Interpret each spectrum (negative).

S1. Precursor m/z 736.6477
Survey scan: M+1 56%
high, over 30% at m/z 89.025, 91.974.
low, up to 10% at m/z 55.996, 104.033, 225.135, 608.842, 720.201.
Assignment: Best ion formula, uncertain: C45H86NO6-. Another ion of the same compound would help confirm this. Estimated probability 0.52. tR 996 s. Collision energy 27.5.
Peaks:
89.025: C3H5O3-
225.135: C9H21O6-

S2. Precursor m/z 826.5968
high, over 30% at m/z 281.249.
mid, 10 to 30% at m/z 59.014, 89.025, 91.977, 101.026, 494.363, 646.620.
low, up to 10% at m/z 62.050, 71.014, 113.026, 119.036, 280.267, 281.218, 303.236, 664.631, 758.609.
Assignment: By mass alone: 113.026 C5H5O3-, 89.025 C3H5O3-, 71.014 C3H3O2-, 59.014 C2H3O2-. The spectrum may be mixed. tR 996 s. Collision energy 27.5.

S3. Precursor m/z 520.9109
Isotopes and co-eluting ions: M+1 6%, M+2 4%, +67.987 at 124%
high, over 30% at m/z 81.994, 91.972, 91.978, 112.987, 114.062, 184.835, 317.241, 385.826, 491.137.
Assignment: Likely inorganic or metal-containing ion. Estimated probability 0.65. tR 999 s. Collision energy 27.5.

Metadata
Source: Mus musculus
Mass spectrometer: Thermo Q Exactive Orbitrap
Medium: linoleic acid-enriched diet
Material: blood plasma
Treatment: vehicle
Sample: sample source: Plasma; chromatography: Reversed phase; Thermo Acclaim C30 (150 x 2.1mm,3um); diet: LA
Project: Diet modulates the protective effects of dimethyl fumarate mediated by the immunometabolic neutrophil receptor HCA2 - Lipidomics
